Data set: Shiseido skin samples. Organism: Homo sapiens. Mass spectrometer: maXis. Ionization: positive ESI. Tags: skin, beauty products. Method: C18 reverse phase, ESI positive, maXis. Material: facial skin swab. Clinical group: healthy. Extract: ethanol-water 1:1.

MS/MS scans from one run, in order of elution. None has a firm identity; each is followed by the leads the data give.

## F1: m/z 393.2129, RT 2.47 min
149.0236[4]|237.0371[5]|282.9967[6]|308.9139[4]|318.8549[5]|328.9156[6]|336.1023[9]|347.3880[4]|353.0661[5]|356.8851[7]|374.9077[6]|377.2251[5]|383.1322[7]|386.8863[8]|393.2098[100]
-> Ion formula probably C16H34NaO9+. This ion alone may not settle the call.

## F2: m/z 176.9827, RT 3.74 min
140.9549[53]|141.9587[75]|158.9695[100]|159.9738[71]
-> Reads as inorganic or metal-containing ion. Estimated probability 0.80.

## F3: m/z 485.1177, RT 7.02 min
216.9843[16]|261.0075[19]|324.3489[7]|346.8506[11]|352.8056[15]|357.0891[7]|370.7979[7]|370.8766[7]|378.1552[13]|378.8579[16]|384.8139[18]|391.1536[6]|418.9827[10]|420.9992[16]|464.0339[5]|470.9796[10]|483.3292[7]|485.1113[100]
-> Ion formula probably C23H21F3N2NaO3S+. This ion alone may not settle the call.

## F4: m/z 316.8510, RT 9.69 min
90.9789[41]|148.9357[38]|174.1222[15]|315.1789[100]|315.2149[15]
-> Reads as inorganic or metal-containing ion. This scan alone may not settle the call. Estimated probability 0.54.
